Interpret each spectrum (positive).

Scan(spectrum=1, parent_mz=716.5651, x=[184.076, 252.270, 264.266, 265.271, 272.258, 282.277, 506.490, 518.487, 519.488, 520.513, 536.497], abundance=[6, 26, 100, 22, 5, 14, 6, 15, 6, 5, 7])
Composition C40H78NO9+; not identified further. Some main peaks are unassigned, so the spectrum may be mixed. It comes off at 8.5 min.

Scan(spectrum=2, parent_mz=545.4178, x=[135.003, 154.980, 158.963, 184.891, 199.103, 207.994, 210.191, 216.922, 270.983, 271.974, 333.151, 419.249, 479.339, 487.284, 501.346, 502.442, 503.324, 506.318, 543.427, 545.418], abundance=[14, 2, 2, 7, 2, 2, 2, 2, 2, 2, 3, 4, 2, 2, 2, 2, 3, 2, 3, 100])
Best ion formula, uncertain: C32H58NaO5+. This scan alone may not settle the call. It comes off at 8.5 min.

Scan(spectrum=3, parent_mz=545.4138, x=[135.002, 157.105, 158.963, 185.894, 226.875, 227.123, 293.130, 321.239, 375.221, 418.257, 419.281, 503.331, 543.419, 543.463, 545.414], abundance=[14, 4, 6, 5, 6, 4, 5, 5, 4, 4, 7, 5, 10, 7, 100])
Best ion formula, uncertain: C32H58NaO5+. This scan alone may not settle the call. It comes off at 8.6 min.

Scan(spectrum=4, parent_mz=493.3478, x=[127.111, 135.000, 182.090, 184.887, 235.120, 327.250, 328.222, 328.261, 329.272, 349.231, 350.238, 355.281, 450.315, 451.301, 451.334, 453.339, 490.463, 491.249, 491.360, 491.400, 491.467, 493.347], abundance=[34, 8, 5, 5, 4, 100, 5, 9, 6, 23, 6, 4, 6, 6, 9, 5, 7, 5, 26, 6, 7, 73], annotation=["C8H15O+", "", "", "", "", "", "", "", "", "", "", "", "", "C24H44NaO6+", "", "", "", "", "", "", "", "C27H50NaO6+ (precursor)"])
Best ion formula, uncertain: C27H50NaO6+. It comes off at 8.6 min.

Scan(spectrum=5, parent_mz=939.5962, x=[135.005, 140.062, 158.957, 216.919, 219.173, 226.936, 301.173, 306.981, 314.985, 441.295, 463.227, 493.343, 520.234, 520.305, 520.383, 521.356, 521.414, 750.460, 937.460, 937.588, 937.673, 939.598], abundance=[2, 2, 2, 3, 4, 3, 2, 2, 3, 3, 2, 3, 2, 2, 7, 4, 7, 2, 2, 16, 2, 100], annotation=["", "", "", "", "C15H23O+", "", "", "", "", "", "", "", "", "", "", "C27H54O7P+", "C32H58O3P+", "", "", "", "", "C51H88O13P+ (precursor)"])
Best ion formula, uncertain: C51H88O13P+. This scan alone may not settle the call. Estimated probability 0.69. It comes off at 8.6 min.

Scan(spectrum=6, parent_mz=760.4874, x=[105.070, 109.103, 120.966, 121.101, 164.007, 184.074, 185.075, 216.918, 276.935, 300.280, 337.269, 597.476, 598.490, 619.467, 620.434, 620.473, 623.494, 717.444, 718.450, 757.527, 758.533, 760.490], abundance=[8, 6, 17, 10, 45, 100, 8, 7, 6, 7, 17, 13, 7, 52, 13, 30, 25, 15, 11, 10, 6, 20], annotation=["C8H9+", "", "", "C9H13+", "", "C5H15NO4P+", "", "", "", "", "", "", "", "", "", "", "", "C41H66O8P+", "C40H65NO8P+", "", "", "C43H71NO8P+ (precursor)"])
Best ion formula, uncertain: C43H71NO8P+. This scan alone may not settle the call. Estimated probability 0.72. It comes off at 8.8 min.

Scan(spectrum=7, parent_mz=764.5247, x=[120.968, 121.101, 131.087, 135.116, 145.104, 173.136, 184.075, 201.160, 226.946, 265.253, 282.280, 328.267, 337.274, 339.287, 340.292, 359.258, 619.446, 619.484, 620.468, 623.499, 624.512, 625.498], abundance=[8, 10, 11, 9, 9, 8, 48, 10, 9, 12, 8, 11, 22, 80, 17, 10, 8, 9, 11, 100, 60, 12], annotation=["C2H2O4P+", "C9H13+", "", "C10H15+", "", "", "C12H10NO+", "", "", "C18H33O+", "C18H36NO+", "", "C21H37O3+", "C21H39O3+", "", "C23H35O3+", "C37H64O5P+", "C38H68O4P+", "", "", "C37H71NO4P+", "C37H70O5P+"])
Composition C43H75NO8P+; not identified further. Estimated probability 0.99. It comes off at 8.8 min.

Scan(spectrum=8, parent_mz=553.3865, x=[263.199, 312.171, 313.178, 314.184, 553.387], abundance=[6, 4, 100, 20, 26], annotation=["", "", "C15H30NaO3S+", "", "C30H58NaO5S+ (precursor)"])
C30H58NaO5S+; most likely C30H58O5S as [M+Na]+. No structure assigned. Estimated probability 0.71. It comes off at 8.9 min.
Possible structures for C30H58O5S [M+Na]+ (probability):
  Didodecyl 3,3'-sulphinylbispropionate, CCCCCCCCCCCCOC(=O)CC[S+]([O-])CCC(=O)OCCCCCCCCCCCC, p=0.37
  not listed, p=0.63

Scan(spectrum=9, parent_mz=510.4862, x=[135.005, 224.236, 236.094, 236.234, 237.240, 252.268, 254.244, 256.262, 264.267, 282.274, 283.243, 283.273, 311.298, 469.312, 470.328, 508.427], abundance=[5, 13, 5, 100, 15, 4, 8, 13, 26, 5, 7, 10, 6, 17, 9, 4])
Composition C32H64NO3+; not identified further. This scan alone may not settle the call. Some main peaks are unassigned, so the spectrum may be mixed. It comes off at 9.0 min.

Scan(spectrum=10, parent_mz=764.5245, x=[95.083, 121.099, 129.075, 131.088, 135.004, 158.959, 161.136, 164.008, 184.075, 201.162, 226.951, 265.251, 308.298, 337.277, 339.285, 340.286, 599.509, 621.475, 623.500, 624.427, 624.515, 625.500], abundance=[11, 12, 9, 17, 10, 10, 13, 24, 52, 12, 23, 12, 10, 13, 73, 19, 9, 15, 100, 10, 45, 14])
Best ion formula, uncertain: C43H75NO8P+. It comes off at 9.0 min.

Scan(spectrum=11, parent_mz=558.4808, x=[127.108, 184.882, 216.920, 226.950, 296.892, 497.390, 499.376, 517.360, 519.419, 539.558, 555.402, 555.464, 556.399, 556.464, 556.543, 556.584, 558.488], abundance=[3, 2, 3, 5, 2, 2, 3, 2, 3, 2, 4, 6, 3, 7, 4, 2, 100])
Best ion formula, uncertain: C36H64NO3+. This scan alone may not settle the call. It comes off at 9.0 min.

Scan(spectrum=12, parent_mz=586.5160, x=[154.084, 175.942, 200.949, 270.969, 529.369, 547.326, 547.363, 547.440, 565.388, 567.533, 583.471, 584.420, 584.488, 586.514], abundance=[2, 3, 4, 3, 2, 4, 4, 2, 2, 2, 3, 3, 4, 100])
Best ion formula, uncertain: C38H68NO3+. This scan alone may not settle the call. It comes off at 9.5 min.

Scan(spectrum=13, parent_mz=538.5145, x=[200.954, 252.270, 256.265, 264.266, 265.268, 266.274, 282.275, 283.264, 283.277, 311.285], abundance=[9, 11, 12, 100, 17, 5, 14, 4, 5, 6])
Composition C34H68NO3+; not identified further. This scan alone may not settle the call. Some main peaks are unassigned, so the spectrum may be mixed. It comes off at 9.5 min.

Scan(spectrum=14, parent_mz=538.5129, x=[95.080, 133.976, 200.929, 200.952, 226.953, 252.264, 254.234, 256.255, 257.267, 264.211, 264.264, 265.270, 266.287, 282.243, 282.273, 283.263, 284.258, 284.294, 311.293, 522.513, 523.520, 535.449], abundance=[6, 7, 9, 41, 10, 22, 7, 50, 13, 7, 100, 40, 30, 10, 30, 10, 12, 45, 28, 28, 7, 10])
Best ion formula, uncertain: C34H68NO3+. Some main peaks are unassigned, so the spectrum may be mixed. It comes off at 9.6 min.

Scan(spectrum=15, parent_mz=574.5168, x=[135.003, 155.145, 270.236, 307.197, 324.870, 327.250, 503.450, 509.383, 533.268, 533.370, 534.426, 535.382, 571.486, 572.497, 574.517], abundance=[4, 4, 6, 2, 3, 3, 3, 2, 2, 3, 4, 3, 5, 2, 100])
Best ion formula, uncertain: C35H69NNaO3+. Another ion of the same compound would help confirm this. It comes off at 9.6 min.

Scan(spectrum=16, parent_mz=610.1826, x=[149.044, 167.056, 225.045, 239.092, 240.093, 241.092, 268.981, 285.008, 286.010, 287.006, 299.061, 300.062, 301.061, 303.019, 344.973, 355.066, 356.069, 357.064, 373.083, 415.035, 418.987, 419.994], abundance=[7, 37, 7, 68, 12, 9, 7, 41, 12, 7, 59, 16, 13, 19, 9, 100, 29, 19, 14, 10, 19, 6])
Likely siloxane background ion. Estimated probability 0.95. It comes off at 9.8 min.

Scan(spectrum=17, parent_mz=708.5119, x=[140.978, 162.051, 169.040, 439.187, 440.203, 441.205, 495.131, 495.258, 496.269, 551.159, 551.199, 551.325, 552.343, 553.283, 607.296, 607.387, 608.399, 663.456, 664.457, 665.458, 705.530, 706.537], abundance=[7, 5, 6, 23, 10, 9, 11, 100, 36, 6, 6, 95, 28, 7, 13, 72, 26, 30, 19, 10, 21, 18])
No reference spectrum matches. Tentative formulas, best first: C37H75NO9P+ (score 0.20, explains 62%). Precursor loses C2H7N to 663.456. It comes off at 9.9 min.

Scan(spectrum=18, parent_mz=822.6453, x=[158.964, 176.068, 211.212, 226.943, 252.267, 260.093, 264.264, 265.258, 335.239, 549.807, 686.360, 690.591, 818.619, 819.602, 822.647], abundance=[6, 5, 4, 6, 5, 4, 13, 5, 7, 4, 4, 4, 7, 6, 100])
Best ion formula, uncertain: C46H89NNaO9+. This scan alone may not settle the call. It comes off at 10.1 min.

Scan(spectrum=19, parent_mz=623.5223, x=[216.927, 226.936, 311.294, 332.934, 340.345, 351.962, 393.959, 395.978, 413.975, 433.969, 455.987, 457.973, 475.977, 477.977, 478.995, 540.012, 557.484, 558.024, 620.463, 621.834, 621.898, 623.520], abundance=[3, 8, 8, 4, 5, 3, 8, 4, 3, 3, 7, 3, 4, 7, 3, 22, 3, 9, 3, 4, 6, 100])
Likely inorganic or metal-containing ion. This scan alone may not settle the call. Estimated probability 0.64. It comes off at 10.1 min.

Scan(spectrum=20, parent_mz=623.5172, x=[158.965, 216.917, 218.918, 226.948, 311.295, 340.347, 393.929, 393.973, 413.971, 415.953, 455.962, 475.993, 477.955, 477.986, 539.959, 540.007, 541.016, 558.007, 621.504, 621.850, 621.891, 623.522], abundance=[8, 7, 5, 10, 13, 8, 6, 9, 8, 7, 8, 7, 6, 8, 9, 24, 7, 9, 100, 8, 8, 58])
Likely inorganic or metal-containing ion. This scan alone may not settle the call. Estimated probability 0.78. It comes off at 10.2 min.

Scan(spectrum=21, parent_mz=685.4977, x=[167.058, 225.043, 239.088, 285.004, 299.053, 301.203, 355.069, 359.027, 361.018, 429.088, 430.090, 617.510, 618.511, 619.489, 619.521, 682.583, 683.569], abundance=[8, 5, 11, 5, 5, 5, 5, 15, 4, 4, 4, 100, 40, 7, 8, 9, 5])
Likely siloxane background ion. This scan alone may not settle the call. Estimated probability 0.92. It comes off at 10.4 min.

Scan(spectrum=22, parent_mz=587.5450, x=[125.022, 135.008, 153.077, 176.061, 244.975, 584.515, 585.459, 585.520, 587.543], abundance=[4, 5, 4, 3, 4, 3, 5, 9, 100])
Likely inorganic or metal-containing ion. This scan alone may not settle the call. Estimated probability 0.78. It comes off at 10.6 min.

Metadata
Source given for the study: animalia
Instrument: maXis
Preparation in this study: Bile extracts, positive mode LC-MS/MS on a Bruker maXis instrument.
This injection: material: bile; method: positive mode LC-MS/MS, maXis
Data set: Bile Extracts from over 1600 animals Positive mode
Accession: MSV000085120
